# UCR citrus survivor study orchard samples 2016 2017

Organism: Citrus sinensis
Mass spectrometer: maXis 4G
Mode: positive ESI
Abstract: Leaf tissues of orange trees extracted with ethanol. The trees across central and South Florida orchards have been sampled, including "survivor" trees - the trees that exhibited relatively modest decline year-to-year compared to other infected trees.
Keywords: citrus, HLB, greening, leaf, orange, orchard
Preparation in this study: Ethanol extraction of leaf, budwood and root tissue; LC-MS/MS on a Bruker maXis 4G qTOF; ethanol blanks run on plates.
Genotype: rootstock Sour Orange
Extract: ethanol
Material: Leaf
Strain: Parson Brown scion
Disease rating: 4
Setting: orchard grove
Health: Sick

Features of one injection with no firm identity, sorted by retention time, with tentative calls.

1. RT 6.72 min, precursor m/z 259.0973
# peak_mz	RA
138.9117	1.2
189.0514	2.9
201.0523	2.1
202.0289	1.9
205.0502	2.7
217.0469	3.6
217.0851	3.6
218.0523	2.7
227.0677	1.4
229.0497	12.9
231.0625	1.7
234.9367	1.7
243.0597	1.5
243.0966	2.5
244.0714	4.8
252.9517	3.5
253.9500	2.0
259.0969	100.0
Ion formula C15H15O4+; adduct and structure open.

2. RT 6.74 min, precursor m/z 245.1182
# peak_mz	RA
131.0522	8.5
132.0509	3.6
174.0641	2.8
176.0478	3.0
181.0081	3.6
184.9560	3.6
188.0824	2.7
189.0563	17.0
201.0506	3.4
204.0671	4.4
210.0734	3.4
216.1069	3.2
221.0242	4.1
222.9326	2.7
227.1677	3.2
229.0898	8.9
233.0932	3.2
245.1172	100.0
Tentative composition C15H17O3+.

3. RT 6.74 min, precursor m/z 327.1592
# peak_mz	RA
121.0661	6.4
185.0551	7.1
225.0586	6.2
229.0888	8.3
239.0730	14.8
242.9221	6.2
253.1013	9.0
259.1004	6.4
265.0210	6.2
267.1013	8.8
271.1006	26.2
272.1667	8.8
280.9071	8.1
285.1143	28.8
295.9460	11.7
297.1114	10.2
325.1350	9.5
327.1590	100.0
Ion C20H23O4+, likely [M+H]+ of C20H22O4; structure open.

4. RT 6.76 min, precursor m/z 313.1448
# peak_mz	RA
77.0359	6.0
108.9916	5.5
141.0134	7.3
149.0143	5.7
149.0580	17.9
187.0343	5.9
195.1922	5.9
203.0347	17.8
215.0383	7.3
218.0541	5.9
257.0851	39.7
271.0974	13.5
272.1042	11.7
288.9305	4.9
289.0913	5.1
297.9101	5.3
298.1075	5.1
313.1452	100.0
Ion formula C19H21O4+; adduct and structure open. This scan alone may not settle the call.

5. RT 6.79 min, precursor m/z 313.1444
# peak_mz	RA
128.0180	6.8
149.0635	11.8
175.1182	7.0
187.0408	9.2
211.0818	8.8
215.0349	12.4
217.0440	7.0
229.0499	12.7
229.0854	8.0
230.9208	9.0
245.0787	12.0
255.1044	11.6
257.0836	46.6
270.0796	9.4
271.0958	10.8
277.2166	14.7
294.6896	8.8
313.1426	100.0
Ion formula C19H21O4+; adduct and structure open. This scan alone may not settle the call.

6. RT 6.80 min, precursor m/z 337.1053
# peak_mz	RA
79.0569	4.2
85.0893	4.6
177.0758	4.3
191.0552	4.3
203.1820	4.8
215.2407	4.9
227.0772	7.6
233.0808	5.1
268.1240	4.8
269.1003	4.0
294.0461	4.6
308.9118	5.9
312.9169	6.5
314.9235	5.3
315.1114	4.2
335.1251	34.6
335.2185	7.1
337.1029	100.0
Tentative composition C18H18NaO5+. This ion alone may not settle the call.

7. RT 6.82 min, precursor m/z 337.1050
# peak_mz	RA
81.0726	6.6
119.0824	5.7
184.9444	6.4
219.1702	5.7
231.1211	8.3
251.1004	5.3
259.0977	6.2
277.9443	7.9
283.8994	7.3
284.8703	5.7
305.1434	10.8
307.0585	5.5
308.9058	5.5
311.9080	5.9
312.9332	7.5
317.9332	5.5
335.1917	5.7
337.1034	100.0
Tentative composition C18H18NaO5+. This ion alone may not settle the call.

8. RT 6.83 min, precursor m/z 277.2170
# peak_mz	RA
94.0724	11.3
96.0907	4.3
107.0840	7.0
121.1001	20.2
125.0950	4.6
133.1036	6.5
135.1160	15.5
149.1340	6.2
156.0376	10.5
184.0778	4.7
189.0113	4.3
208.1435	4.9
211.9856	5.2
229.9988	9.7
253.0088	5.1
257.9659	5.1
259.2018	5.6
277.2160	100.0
Ion formula C18H29O2+; adduct and structure open.

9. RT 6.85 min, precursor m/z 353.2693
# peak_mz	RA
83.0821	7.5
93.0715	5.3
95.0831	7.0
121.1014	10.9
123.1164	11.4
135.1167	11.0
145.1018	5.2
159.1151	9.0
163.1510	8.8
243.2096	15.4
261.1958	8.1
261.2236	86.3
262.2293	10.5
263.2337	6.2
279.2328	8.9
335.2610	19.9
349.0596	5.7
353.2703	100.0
Ion formula C21H37O4+; adduct and structure open. This scan alone may not settle the call.

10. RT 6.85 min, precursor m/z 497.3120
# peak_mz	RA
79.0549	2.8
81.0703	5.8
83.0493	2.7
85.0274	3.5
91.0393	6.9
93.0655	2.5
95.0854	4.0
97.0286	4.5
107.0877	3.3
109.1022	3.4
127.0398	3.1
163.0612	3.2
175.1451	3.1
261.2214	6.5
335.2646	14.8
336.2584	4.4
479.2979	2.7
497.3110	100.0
Tentative composition C27H45O8+. Confidence 0.56.
Fragment ions: m/z 79.0549 C6H7+; m/z 81.0703 C6H9+; m/z 83.0493 C5H7O+; m/z 85.0274 C4H5O2+; m/z 91.0393 C3H7O3+; m/z 95.0854 C7H11+; m/z 97.0286 C5H5O2+; m/z 109.1022 C8H13+; m/z 127.0398 C6H7O3+; m/z 163.0612 C6H11O5+; m/z 261.2214 C18H29O+; m/z 479.2979 C27H43O7+ (loss of H2O); m/z 497.3110 C27H45O8+ (precursor)

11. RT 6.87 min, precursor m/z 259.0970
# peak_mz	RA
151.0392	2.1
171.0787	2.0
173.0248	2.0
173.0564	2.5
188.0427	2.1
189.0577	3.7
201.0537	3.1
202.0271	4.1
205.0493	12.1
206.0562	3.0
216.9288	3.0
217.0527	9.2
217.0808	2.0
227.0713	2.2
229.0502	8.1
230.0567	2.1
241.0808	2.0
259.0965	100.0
Ion C15H15O4+, likely [M+H]+ of C15H14O4; structure open.

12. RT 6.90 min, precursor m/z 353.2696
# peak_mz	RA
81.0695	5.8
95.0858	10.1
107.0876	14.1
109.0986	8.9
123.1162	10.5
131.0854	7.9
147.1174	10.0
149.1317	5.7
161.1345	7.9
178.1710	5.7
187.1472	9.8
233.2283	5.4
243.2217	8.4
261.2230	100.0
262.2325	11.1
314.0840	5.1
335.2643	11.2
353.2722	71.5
Fragments with one fitting formula: 147.1174 C11H15+, 131.0854 C10H11+, 95.0858 C7H11+. No formula scored well. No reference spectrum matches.

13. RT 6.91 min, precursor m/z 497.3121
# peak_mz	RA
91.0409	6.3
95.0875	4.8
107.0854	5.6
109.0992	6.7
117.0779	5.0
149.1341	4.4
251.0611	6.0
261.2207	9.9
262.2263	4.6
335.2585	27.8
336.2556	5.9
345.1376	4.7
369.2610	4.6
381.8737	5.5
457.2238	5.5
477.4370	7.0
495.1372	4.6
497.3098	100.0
Tentative composition C27H45O8+.

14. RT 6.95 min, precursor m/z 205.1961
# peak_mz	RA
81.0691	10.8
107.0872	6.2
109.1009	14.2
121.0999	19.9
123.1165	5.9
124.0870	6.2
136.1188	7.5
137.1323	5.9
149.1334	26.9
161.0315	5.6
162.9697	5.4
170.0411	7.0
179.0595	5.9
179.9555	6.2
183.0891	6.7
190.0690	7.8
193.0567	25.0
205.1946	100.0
Ion formula C15H25+; adduct and structure open.

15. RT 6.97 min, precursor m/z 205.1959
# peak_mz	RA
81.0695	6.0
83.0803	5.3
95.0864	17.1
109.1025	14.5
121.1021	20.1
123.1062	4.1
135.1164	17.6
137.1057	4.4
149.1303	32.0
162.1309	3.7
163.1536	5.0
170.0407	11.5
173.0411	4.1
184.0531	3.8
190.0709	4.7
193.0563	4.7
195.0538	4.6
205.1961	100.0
Ion formula C15H25+; adduct and structure open.

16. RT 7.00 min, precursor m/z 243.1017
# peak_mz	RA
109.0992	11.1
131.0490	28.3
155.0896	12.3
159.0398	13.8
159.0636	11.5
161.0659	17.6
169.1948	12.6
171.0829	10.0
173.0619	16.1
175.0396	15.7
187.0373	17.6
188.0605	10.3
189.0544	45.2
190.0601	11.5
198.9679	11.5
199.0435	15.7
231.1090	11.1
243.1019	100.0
Ion formula C15H15O3+; adduct and structure open.

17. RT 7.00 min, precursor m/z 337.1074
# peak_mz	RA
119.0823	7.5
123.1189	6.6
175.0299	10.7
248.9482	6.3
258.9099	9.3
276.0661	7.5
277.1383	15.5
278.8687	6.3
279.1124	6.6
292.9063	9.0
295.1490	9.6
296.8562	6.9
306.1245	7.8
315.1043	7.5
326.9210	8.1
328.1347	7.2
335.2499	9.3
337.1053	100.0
Tentative composition C20H17O5+. This ion alone may not settle the call.

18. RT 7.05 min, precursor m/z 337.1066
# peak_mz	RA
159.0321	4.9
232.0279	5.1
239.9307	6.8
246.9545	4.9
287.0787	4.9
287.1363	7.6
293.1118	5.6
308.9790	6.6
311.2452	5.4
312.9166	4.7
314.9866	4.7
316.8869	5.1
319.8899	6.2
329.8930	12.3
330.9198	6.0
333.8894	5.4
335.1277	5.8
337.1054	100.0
Tentative composition C18H18NaO5+. This ion alone may not settle the call.

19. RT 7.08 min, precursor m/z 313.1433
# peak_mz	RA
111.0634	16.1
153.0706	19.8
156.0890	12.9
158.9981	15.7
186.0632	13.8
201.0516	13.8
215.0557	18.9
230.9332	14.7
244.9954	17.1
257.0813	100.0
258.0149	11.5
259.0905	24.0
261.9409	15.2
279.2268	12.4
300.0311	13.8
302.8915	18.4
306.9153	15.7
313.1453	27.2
Tentative composition C19H21O4+. Some main peaks are unassigned, so the spectrum may be mixed.

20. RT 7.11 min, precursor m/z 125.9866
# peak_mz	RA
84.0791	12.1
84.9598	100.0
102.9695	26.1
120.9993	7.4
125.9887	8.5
Tentative composition C3H6Cl2N+. This scan alone may not settle the call. Confidence 0.69.
Fragment ions: m/z 84.9598 CH3Cl2+ (loss of C2H3N)

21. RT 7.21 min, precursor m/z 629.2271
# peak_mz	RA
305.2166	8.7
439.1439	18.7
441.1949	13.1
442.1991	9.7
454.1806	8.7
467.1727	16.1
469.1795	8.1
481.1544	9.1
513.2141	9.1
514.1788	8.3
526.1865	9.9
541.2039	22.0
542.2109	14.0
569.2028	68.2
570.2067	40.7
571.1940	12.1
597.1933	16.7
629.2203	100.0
Mass differences fit C2H4O2 to 569.2028, C6H10O5 to 467.1727. No formula scored well. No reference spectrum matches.

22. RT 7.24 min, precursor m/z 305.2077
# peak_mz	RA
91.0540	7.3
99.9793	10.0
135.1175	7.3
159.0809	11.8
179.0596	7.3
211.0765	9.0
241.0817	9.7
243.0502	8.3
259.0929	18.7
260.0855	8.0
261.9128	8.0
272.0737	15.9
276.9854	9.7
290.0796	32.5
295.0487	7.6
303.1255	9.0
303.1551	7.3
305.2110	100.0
Fragments with one fitting formula: 135.1175 C10H15+, 91.0540 C7H7+. Possible markers: 91.0540 (benzyl or tropylium). No formula scored well. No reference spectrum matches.

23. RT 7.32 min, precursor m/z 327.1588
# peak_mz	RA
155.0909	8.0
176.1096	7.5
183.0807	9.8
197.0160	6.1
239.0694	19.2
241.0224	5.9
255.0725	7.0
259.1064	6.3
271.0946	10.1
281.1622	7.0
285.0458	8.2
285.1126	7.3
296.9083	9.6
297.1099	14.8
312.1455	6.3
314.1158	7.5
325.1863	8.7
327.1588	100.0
Tentative composition C20H23O4+.

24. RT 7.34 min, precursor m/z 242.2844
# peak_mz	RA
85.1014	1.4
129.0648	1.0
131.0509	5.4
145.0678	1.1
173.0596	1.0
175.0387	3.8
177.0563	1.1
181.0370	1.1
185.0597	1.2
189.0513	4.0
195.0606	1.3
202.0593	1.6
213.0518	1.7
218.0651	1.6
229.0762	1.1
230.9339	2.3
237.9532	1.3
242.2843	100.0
Tentative composition C16H36N+.

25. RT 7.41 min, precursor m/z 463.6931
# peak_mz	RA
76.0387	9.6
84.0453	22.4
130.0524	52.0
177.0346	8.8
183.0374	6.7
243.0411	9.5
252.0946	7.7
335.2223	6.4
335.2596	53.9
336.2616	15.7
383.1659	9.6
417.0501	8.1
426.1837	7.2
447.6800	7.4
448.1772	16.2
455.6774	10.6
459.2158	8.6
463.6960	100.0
Fragments with one fitting formula: 84.0453 C4H6NO+, 76.0387 C2H6NO2+. Possible markers: 84.0453 (glutamate or glutamine fragment). No formula scored well. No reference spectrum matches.
